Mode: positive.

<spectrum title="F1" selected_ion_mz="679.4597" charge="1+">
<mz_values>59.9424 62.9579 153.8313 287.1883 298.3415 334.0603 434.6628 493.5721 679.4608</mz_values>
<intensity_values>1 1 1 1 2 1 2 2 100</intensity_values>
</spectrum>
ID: Ion formula C33H68NaO12+; adduct and structure open. Another ion of the same compound would help confirm this. Retention time: 783 s.

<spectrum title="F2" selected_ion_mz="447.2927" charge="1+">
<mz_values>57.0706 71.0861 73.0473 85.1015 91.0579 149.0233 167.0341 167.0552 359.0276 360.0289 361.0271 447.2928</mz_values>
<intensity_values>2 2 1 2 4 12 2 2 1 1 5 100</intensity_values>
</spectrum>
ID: Ion formula C21H44NaO8+; adduct and structure open. Another ion of the same compound would help confirm this. Retention time: 788 s.

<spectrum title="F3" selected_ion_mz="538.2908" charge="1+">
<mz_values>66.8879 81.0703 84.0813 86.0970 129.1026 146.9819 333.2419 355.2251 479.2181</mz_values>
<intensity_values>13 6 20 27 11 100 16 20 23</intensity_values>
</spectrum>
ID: Mass differences fit C3H9N to 479.2181. Likely formula C26H46NO7P ([M+Na]+, ion C26H46NNaO7P+). Class: Glycerophospholipids. Retention time: 786 s.

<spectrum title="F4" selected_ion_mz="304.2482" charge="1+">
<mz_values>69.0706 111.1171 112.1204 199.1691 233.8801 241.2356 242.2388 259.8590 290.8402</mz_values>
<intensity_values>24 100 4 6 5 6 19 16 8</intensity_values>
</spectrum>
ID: [M+NH4]+ of C16H30O4; best candidate, uncertain: 2,2,4-Trimethyl-1,3-pentadienol diisobutyrate, CC(C)C(=O)OCC(C)(C)C(OC(=O)C(C)C)C(C)C. Retention time: 788 s.
Chance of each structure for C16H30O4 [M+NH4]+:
- 2,2,4-Trimethyl-1,3-pentadienol diisobutyrate, CC(C)C(=O)OCC(C)(C)C(OC(=O)C(C)C)C(C)C: 0.69
- (3-butanoyloxy-2,2,4-trimethylpentyl) butanoate, CCCC(=O)OCC(C)(C)C(OC(=O)CCC)C(C)C: 0.05
- not listed: 0.26

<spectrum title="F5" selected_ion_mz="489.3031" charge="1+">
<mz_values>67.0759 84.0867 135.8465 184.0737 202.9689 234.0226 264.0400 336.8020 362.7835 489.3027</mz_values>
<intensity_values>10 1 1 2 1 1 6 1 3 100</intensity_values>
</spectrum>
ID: Ion formula C23H46NaO9+; adduct and structure open. Another ion of the same compound would help confirm this. Retention time: 787 s.

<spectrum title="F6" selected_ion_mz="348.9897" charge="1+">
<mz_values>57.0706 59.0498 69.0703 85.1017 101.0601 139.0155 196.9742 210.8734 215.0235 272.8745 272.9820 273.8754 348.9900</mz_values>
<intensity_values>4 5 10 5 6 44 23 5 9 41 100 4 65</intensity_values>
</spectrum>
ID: Likely Tris(1-chloro-2-propyl)phosphate, CC(CCl)OP(=O)(OC(C)CCl)OC(C)CCl or a close isomer (C9H18Cl3O4P, [M+Na]+). Class: Organic phosphoric acids and derivatives. Retention time: 788 s.
Chance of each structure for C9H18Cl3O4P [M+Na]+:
- Tris(1-chloro-2-propyl)phosphate, CC(CCl)OP(=O)(OC(C)CCl)OC(C)CCl: 0.47
- Tris(3-chloropropyl) phosphate, O=P(OCCCCl)(OCCCCl)OCCCCl: 0.09
- Tris(2-chloropropyl) phosphate, CC(Cl)COP(=O)(OCC(C)Cl)OCC(C)Cl: 0.06
- bis(1-chloropropan-2-yl) 2-chloropropyl phosphate, CC(Cl)COP(=O)(OC(C)CCl)OC(C)CCl: 0.05
- not listed: 0.33

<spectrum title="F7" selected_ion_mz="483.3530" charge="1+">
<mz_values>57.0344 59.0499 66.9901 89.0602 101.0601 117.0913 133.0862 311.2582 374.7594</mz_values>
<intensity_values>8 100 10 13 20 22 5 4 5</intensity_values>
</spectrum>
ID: [M+H]+ of C24H50O9; best candidate, uncertain: PPG (8), CC(O)COC(C)COC(C)COC(C)COC(C)COC(C)COC(C)COC(C)CO. Class: Organooxygen compounds. Retention time: 785 s.
Chance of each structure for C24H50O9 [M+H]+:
- PPG (8), CC(O)COC(C)COC(C)COC(C)COC(C)COC(C)COC(C)COC(C)CO: 0.57
- not listed: 0.43

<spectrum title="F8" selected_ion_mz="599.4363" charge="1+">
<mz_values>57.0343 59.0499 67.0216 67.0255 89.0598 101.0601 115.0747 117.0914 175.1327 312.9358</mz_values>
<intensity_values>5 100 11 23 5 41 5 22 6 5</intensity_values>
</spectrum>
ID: Tentatively CC(O)COC(C)COC(C)COC(C)COC(C)COCC(C)OCC(C)OCC(C)OCC(C)OCC(C)O or a related isomer (C30H62O11, [M+H]+). Class: Organooxygen compounds. Retention time: 783 s.
Chance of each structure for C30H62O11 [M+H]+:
- PPG (10), CC(O)COC(C)COC(C)COC(C)COC(C)COC(C)COC(C)COC(C)COC(C)COC(C)CO: 0.30
- CC(O)COC(C)COC(C)COC(C)COC(C)COCC(C)OCC(C)OCC(C)OCC(C)OCC(C)O: 0.13
- not listed: 0.57

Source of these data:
Organism: Vulcanidas insolatus
MS platform: Q Exactive
Preparation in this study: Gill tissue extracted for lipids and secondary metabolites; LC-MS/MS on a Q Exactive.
Material: gill tissue
Dataset: Bathymodiolus comp
Accession: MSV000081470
